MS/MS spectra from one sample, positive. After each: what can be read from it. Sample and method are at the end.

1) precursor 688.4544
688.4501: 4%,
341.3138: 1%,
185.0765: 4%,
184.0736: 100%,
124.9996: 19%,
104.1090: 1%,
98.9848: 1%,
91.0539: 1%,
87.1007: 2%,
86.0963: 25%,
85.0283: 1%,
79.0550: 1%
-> Tentative composition C36H67NO9P+. Elutes at 3.9 min.
Peak formulas, by exact mass: m/z 86.0963 C5H12N+; m/z 688.4501 C36H67NO9P+ precursor

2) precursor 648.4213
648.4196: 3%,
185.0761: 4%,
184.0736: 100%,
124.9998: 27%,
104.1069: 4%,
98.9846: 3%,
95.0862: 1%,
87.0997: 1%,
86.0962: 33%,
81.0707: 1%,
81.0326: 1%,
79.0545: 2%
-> Tentative composition C33H63NO9P+. Elutes at 3.8 min.
Peak formulas, by exact mass: m/z 86.0962 C5H12N+; m/z 648.4196 C33H63NO9P+ precursor

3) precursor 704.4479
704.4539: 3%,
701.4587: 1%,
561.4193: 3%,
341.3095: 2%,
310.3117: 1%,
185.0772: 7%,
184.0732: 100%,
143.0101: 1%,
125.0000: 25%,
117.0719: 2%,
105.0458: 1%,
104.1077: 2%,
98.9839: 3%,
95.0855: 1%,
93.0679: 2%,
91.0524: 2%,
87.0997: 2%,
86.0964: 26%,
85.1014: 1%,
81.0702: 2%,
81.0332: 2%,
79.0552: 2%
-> Tentatively the lipid PC 28:3;O2 (C36H66NO10P, [M+H]+). Elutes at 3.9 min.
Peak formulas, by exact mass: m/z 86.0964 C5H12N+

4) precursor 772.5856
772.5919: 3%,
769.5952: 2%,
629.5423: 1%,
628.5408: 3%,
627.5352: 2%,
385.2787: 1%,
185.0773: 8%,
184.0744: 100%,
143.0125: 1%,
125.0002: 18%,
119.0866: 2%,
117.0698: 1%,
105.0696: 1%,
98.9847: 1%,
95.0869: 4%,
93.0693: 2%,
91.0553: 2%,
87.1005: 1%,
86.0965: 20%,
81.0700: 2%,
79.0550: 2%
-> Ion formula C43H83NO8P+; adduct and structure open. Elutes at 5.6 min.

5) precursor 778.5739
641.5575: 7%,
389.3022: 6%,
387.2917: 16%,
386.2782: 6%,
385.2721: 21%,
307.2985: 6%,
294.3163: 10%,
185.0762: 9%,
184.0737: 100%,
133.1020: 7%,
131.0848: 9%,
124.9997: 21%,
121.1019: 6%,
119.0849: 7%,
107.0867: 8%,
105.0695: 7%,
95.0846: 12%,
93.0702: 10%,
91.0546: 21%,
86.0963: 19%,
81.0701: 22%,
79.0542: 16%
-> Tentative composition C45H81NO7P+. Elutes at 6.3 min.
Peak formulas, by exact mass: m/z 79.0542 C6H7+; m/z 81.0701 C6H9+; m/z 86.0963 C5H12N+; m/z 91.0546 C7H7+; m/z 93.0702 C7H9+; m/z 95.0846 C7H11+; m/z 105.0695 C8H9+; m/z 119.0849 C9H11+; m/z 121.1019 C9H13+; m/z 131.0848 C10H11+; m/z 133.1020 C10H13+; m/z 294.3163 C20H40N+; m/z 307.2985 C21H39O+; m/z 387.2917 C28H37N+•

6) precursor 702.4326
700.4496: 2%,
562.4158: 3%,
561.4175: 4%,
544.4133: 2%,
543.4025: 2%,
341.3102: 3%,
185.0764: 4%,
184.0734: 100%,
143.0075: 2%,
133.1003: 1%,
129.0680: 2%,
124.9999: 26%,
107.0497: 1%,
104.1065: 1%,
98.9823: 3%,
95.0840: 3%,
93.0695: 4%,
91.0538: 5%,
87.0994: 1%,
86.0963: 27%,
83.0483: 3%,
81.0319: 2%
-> Likely the lipid PC 28:4;O2 (C36H64NO10P, [M+H]+). Elutes at 3.9 min.
Peak formulas, by exact mass: m/z 86.0963 C5H12N+; m/z 91.0538 C7H7+

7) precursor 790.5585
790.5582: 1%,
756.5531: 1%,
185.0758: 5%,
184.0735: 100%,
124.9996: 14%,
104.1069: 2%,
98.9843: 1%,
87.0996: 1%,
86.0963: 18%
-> Tentatively the lipid PC 34:2;O2 (C42H80NO10P, [M+H]+). Elutes at 4.6 min.
Peak formulas, by exact mass: m/z 86.0963 C5H12N+; m/z 790.5582 C42H81NO10P+ precursor

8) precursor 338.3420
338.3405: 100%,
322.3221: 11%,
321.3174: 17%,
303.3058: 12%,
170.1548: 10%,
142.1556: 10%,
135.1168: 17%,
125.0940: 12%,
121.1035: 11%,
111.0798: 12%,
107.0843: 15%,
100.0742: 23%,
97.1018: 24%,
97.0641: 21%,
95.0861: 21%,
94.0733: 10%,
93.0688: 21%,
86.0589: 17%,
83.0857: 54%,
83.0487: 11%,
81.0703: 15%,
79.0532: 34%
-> Ion C22H44NO+, likely [M+H]+ of C22H43NO; structure open. Elutes at 4.7 min.

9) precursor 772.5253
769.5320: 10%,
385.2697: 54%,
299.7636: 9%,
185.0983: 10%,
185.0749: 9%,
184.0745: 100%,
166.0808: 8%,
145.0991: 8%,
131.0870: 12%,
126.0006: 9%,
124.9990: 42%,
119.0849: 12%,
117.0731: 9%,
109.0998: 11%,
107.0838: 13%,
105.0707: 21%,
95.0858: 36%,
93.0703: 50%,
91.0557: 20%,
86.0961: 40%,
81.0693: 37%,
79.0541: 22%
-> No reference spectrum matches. No formula scored well. Fragments with one fitting formula: 119.0849 C9H11+, 105.0707 C8H9+, 95.0858 C7H11+, 93.0703 C7H9+, 86.0961 C5H12N+, 81.0693 C6H9+, 79.0541 C6H7+. Elutes at 5.2 min.

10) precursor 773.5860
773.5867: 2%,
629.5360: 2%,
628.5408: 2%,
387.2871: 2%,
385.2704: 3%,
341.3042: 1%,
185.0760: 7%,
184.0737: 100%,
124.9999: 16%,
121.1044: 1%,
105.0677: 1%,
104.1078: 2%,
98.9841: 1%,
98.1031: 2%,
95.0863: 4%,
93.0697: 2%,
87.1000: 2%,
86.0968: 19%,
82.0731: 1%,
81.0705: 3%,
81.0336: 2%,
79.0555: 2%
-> Tentative composition C43H83NO8P+. Elutes at 5.6 min.

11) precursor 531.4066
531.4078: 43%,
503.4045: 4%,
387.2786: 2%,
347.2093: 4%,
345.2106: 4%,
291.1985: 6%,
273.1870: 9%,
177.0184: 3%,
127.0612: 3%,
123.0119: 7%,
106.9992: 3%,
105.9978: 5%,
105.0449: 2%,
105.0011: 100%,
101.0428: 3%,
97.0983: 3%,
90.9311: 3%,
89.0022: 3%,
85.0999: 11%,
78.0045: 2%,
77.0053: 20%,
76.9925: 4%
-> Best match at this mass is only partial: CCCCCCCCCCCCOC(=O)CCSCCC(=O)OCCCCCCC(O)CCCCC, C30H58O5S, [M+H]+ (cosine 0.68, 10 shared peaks). No formula scored well. Elutes at 5.2 min.

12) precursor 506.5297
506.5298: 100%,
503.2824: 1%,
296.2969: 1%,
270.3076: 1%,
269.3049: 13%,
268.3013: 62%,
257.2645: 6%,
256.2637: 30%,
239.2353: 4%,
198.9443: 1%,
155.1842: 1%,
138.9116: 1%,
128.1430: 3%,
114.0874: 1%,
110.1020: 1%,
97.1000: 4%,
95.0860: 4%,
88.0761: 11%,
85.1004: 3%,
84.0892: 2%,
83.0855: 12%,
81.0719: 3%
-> Tentative composition C34H68NO+. A better scan would help confirm this. Elutes at 6.5 min.

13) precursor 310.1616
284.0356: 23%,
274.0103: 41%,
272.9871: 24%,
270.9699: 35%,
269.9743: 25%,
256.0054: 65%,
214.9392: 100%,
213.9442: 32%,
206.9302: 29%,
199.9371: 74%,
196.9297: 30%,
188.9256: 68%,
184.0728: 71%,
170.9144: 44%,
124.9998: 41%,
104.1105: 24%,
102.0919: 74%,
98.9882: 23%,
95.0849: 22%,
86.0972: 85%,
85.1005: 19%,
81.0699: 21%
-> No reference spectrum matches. No formula scored well. Fragments with one fitting formula: 102.0919 C5H12NO+, 95.0849 C7H11+, 86.0972 C5H12N+, 85.1005 C6H13+, 81.0699 C6H9+. Elutes at 3.5 min.

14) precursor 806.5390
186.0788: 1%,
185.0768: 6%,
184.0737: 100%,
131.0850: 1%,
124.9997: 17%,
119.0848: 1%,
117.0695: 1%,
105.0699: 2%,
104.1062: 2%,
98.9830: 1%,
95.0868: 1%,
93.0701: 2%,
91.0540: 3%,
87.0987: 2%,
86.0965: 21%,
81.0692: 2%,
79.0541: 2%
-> Tentative composition C45H77NO9P+. Elutes at 4.7 min.
Peak formulas, by exact mass: m/z 86.0965 C5H12N+

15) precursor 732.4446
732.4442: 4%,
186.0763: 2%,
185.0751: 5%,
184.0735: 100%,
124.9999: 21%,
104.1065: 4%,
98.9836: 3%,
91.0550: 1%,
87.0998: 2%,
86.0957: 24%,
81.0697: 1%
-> Tentative composition C37H67NO11P+. Elutes at 3.7 min.
Peak formulas, by exact mass: m/z 86.0957 C5H12N+; m/z 732.4442 C37H67NO11P+ precursor

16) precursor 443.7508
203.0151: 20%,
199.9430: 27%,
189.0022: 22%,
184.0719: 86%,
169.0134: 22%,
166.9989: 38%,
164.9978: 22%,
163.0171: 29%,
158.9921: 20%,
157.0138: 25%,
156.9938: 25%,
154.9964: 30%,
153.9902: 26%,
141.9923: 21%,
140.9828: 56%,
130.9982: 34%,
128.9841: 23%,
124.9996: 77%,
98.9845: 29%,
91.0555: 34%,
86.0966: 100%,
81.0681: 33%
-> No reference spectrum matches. No formula scored well. Fragments with one fitting formula: 157.0138 C6H5O5+, 86.0966 C5H12N+. Elutes at 5.0 min.

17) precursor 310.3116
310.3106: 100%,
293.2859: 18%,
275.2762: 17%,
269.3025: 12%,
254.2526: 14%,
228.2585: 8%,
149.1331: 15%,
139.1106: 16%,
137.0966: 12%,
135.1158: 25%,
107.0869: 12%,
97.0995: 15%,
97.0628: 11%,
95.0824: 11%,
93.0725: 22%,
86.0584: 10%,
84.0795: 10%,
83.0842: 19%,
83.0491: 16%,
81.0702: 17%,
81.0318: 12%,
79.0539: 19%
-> Tentative composition C20H40NO+. A better scan would help confirm this. Elutes at 4.4 min.

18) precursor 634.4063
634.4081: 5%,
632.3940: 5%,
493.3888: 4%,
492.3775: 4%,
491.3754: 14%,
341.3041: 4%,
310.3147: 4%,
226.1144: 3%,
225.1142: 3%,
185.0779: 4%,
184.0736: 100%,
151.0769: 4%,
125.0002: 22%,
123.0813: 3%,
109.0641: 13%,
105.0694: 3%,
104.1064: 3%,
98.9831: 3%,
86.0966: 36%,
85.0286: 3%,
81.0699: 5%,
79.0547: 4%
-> Tentatively the lipid PC 24:2;O (C32H60NO9P, [M+H]+). Elutes at 3.8 min.
Peak formulas, by exact mass: m/z 81.0699 C6H9+; m/z 86.0966 C5H12N+; m/z 109.0641 C7H9O+; m/z 341.3041 C21H41O3+; m/z 491.3754 C30H51O5+; m/z 634.4081 C32H61NO9P+ precursor

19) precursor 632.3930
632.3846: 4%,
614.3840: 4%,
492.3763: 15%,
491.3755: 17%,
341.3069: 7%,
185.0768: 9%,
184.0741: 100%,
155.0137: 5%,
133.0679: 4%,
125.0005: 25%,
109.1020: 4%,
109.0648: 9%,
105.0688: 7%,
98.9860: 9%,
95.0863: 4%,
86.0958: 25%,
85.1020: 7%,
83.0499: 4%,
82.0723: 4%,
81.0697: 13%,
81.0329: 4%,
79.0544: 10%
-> Tentative composition C32H59NO9P+. Elutes at 3.9 min.
Peak formulas, by exact mass: m/z 79.0544 C6H7+; m/z 81.0697 C6H9+; m/z 83.0499 C5H7O+; m/z 85.1020 C6H13+; m/z 86.0958 C5H12N+; m/z 95.0863 C7H11+; m/z 109.0648 C7H9O+; m/z 109.1020 C8H13+; m/z 491.3755 C30H51O5+

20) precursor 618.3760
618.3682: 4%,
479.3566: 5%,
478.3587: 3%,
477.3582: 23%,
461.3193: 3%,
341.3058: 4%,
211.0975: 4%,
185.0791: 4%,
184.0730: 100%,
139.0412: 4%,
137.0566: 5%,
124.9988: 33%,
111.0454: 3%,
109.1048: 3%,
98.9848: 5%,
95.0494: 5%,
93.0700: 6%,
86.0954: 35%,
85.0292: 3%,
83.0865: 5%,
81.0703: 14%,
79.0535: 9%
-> Tentative composition C31H57NO9P+. Elutes at 3.8 min.
Peak formulas, by exact mass: m/z 79.0535 C6H7+; m/z 81.0703 C6H9+; m/z 83.0865 C6H11+; m/z 93.0700 C7H9+; m/z 95.0494 C6H7O+; m/z 98.9848 H4O4P+; m/z 477.3582 C29H49O5+

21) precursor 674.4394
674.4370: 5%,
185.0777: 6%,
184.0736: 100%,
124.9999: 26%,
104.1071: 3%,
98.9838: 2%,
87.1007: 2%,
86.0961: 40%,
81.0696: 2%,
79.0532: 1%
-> Tentative composition C35H65NO9P+. Elutes at 3.9 min.
Peak formulas, by exact mass: m/z 86.0961 C5H12N+; m/z 674.4370 C35H65NO9P+ precursor

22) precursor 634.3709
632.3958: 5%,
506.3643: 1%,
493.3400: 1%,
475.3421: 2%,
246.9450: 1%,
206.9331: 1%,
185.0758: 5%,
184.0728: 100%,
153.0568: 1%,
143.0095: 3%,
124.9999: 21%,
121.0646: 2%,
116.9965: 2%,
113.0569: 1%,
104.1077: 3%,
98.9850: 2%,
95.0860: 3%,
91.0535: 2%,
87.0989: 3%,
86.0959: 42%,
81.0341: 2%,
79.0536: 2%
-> Ion C31H57NO10P+, likely [M+H]+ of C31H56NO10P; structure open. Elutes at 3.5 min.
Peak formulas, by exact mass: m/z 86.0959 C5H12N+

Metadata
Instrument: maXis
Sample metadata: run type: pooled QC
Dataset: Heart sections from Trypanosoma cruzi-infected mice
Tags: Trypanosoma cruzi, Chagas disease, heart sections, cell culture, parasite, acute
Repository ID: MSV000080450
